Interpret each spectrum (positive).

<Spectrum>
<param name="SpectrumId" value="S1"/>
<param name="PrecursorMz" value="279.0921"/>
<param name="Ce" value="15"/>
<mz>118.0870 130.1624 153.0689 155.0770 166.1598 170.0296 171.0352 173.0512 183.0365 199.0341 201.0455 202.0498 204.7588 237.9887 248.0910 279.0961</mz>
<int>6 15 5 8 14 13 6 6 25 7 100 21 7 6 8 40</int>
<label>"" "" "" "" "" "" "" "" "" "" "C12H10OP+ (loss of C6H6)" "" "" "" "" ""</label>
</Spectrum>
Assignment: C18H16OP+; most likely C18H15OP as [M+H]+. No structure assigned. A better scan would help confirm this. Observed at 54 s.
Candidates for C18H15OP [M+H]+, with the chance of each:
Triphenylphosphine oxide, O=P(c1ccccc1)(c1ccccc1)c1ccccc1 (10%)
something else (90%)

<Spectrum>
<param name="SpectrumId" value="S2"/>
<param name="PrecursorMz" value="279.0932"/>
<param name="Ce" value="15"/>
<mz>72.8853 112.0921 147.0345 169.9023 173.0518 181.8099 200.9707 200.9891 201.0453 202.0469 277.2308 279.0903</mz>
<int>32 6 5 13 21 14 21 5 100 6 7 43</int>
<label>"" "" "" "" "" "" "" "" "C12H10OP+ (loss of C6H6)" "" "" "C18H16OP+ precursor"</label>
</Spectrum>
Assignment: [M+H]+ of C18H15OP, probably Triphenylphosphine oxide, O=P(c1ccccc1)(c1ccccc1)c1ccccc1. Class: Benzene and substituted derivatives. Observed at 55 s.
Candidates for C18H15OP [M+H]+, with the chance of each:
Triphenylphosphine oxide, O=P(c1ccccc1)(c1ccccc1)c1ccccc1 (84%)
2-diphenylphosphanylphenol, Oc1ccccc1P(c1ccccc1)c1ccccc1 (3%)
something else (13%)

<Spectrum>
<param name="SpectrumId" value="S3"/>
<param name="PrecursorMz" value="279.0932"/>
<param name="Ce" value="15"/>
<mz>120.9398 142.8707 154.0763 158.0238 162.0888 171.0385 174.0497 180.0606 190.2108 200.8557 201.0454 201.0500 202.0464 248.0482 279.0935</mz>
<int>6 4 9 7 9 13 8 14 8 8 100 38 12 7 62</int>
<label>"" "" "" "" "" "" "" "" "" "" "C12H10OP+ (loss of C6H6)" "" "" "" "C18H16OP+ precursor"</label>
</Spectrum>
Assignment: [M+H]+ of C18H15OP: Triphenylphosphine oxide, O=P(c1ccccc1)(c1ccccc1)c1ccccc1, or an isomer much like it. A better scan would help confirm this. Observed at 55 s.
Candidates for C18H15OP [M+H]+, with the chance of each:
Triphenylphosphine oxide, O=P(c1ccccc1)(c1ccccc1)c1ccccc1 (45%)
something else (55%)

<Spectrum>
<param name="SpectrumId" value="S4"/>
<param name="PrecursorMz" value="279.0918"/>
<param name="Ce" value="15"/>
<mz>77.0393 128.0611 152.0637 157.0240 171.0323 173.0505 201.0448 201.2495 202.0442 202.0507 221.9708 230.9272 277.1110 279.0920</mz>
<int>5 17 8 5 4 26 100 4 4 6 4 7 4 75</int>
<label>"" "" "" "" "" "" "C12H10OP+ (loss of C6H6)" "" "" "" "" "" "" "C18H16OP+ precursor"</label>
</Spectrum>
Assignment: [M+H]+ of C18H15OP, probably Triphenylphosphine oxide, O=P(c1ccccc1)(c1ccccc1)c1ccccc1. Observed at 56 s.
Candidates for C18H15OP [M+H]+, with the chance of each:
Triphenylphosphine oxide, O=P(c1ccccc1)(c1ccccc1)c1ccccc1 (72%)
something else (28%)

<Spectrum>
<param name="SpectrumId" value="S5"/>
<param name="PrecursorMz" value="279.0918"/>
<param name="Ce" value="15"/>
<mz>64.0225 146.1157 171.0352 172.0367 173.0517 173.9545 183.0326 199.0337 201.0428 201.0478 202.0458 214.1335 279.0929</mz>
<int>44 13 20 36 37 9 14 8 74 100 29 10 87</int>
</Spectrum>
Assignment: The ion is C18H16OP+. A better scan would help confirm this. Observed at 56 s.

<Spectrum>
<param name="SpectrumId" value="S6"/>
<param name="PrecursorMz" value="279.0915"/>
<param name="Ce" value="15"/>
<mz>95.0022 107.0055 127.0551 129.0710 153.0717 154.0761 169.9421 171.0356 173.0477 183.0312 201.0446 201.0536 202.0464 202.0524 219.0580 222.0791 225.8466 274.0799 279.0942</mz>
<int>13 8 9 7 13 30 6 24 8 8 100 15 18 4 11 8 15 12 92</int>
<label>"" "" "" "" "" "" "" "" "" "" "C12H10OP+ (loss of C6H6)" "" "" "" "" "" "" "" "C18H16OP+ precursor"</label>
</Spectrum>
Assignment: Tentatively Triphenylphosphine oxide, O=P(c1ccccc1)(c1ccccc1)c1ccccc1 (C18H15OP, [M+H]+). Observed at 58 s.
Candidates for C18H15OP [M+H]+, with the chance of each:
Triphenylphosphine oxide, O=P(c1ccccc1)(c1ccccc1)c1ccccc1 (67%)
something else (33%)

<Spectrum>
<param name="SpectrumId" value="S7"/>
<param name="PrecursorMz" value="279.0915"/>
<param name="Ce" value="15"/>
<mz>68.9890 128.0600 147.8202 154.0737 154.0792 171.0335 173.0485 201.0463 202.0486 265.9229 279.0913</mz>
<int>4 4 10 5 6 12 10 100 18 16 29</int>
<label>"" "" "" "" "" "" "" "C12H10OP+ (loss of C6H6)" "" "" "C18H16OP+ precursor"</label>
</Spectrum>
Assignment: C18H16OP+; most likely C18H15OP as [M+H]+. No structure assigned. A better scan would help confirm this. Observed at 58 s.
Candidates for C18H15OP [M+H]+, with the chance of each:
Triphenylphosphine oxide, O=P(c1ccccc1)(c1ccccc1)c1ccccc1 (10%)
something else (90%)

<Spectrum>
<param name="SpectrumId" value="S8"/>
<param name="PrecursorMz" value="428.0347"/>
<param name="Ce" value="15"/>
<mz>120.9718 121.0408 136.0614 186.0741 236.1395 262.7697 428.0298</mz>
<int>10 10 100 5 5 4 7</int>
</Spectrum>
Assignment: [M+H]+ of C10H15N5O10P2; probably Adenosine 3',5'-diphosphate, Nc1ncnc2c1ncn2C1OC(COP(=O)(O)O)C(OP(=O)(O)O)C1O or a near isomer. Observed at 59 s.
Candidates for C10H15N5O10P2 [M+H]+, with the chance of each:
Adenosine 3',5'-diphosphate, Nc1ncnc2c1ncn2C1OC(COP(=O)(O)O)C(OP(=O)(O)O)C1O (7%)
Adenosine 5'-diphosphate, Nc1ncnc2c1ncn2C1OC(COP(=O)(O)OP(=O)(O)O)C(O)C1O (7%)
adenosine-2'-5'-diphosphate, Nc1ncnc2c1ncn2C1OC(COP(=O)(O)O)C(O)C1OP(=O)(O)O (7%)
something else (79%)

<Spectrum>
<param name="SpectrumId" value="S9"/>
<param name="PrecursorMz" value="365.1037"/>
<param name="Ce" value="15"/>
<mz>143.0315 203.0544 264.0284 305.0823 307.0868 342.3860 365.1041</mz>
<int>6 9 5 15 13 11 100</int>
<label>"" "C8H11O6+" "" "C10H18NaO9+ (loss of C2H4O2)" "" "" "C12H22NaO11+ precursor"</label>
</Spectrum>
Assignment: Ion formula probably C12H22NaO11+. Observed at 67 s.

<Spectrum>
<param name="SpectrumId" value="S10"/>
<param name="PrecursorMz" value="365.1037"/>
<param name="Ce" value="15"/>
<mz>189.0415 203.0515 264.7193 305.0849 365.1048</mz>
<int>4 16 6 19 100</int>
<label>"" "C6H12NaO6+" "" "" "C12H22NaO11+ precursor"</label>
</Spectrum>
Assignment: C12H22NaO11+; most likely C12H22O11 as [M+Na]+. No structure assigned. Observed at 68 s.
Candidates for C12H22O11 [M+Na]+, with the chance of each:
Melibiose, OCC1OC(OCC2OC(O)C(O)C(O)C2O)C(O)C(O)C1O (17%)
something else (83%)

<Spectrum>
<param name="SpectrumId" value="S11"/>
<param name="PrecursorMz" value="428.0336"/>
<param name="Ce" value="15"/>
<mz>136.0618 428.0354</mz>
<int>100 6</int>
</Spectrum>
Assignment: Tentatively Adenosine 5'-diphosphate, Nc1ncnc2c1ncn2C1OC(COP(=O)(O)OP(=O)(O)O)C(O)C1O (C10H15N5O10P2, [M+H]+). Observed at 69 s.
Candidates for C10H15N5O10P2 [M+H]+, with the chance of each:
Adenosine 5'-diphosphate, Nc1ncnc2c1ncn2C1OC(COP(=O)(O)OP(=O)(O)O)C(O)C1O (68%)
Adenosine 3',5'-diphosphate, Nc1ncnc2c1ncn2C1OC(COP(=O)(O)O)C(OP(=O)(O)O)C1O (5%)
something else (27%)

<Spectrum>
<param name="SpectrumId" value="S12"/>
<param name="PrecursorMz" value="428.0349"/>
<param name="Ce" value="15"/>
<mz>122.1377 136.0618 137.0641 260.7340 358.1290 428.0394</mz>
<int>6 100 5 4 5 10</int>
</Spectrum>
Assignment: Tentatively Adenosine 3',5'-diphosphate, Nc1ncnc2c1ncn2C1OC(COP(=O)(O)O)C(OP(=O)(O)O)C1O or a related isomer (C10H15N5O10P2, [M+H]+). Class: Purine nucleotides. Observed at 74 s.
Candidates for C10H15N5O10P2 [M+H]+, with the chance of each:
Adenosine 5'-diphosphate, Nc1ncnc2c1ncn2C1OC(COP(=O)(O)OP(=O)(O)O)C(O)C1O (25%)
Adenosine 3',5'-diphosphate, Nc1ncnc2c1ncn2C1OC(COP(=O)(O)O)C(OP(=O)(O)O)C1O (4%)
something else (71%)

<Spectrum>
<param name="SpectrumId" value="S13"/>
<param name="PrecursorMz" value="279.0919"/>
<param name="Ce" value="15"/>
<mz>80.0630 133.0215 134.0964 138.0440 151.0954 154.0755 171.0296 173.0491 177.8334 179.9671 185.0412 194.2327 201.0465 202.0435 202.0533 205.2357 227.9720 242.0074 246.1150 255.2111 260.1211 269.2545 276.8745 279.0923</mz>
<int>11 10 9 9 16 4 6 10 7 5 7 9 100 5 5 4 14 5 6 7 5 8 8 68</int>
<label>"" "" "" "" "" "" "" "" "" "" "" "" "C12H10OP+ (loss of C6H6)" "" "" "" "" "" "" "" "" "" "" "C18H16OP+ precursor"</label>
</Spectrum>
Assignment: Tentatively Triphenylphosphine oxide, O=P(c1ccccc1)(c1ccccc1)c1ccccc1 (C18H15OP, [M+H]+). Class: Benzene and substituted derivatives. Observed at 75 s.
Candidates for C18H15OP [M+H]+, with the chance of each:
Triphenylphosphine oxide, O=P(c1ccccc1)(c1ccccc1)c1ccccc1 (61%)
something else (39%)

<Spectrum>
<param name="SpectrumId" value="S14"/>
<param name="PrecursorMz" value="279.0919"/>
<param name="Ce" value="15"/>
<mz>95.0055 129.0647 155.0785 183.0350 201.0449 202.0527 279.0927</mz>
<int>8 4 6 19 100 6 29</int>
<label>"" "" "" "" "C12H10OP+ (loss of C6H6)" "" "C18H16OP+ precursor"</label>
</Spectrum>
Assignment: Tentatively Triphenylphosphine oxide, O=P(c1ccccc1)(c1ccccc1)c1ccccc1 (C18H15OP, [M+H]+). Observed at 75 s.
Candidates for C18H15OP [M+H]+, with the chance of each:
Triphenylphosphine oxide, O=P(c1ccccc1)(c1ccccc1)c1ccccc1 (69%)
something else (31%)

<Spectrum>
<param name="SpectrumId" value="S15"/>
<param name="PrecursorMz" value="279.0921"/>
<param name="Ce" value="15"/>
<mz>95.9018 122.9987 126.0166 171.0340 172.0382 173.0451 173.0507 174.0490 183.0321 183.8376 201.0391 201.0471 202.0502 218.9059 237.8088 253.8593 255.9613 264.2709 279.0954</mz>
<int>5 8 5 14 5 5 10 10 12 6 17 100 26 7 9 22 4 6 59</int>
<label>"" "C6H4OP+" "" "" "" "" "" "" "" "" "" "C12H10OP+ (loss of C6H6)" "" "" "" "" "" "" "C18H16OP+ precursor"</label>
</Spectrum>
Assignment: C18H16OP+; most likely C18H15OP as [M+H]+. No structure assigned. A better scan would help confirm this. Observed at 78 s.
Candidates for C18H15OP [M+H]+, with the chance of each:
Triphenylphosphine oxide, O=P(c1ccccc1)(c1ccccc1)c1ccccc1 (10%)
something else (90%)

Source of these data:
Acquired on: Waters SYNAPT G2-S
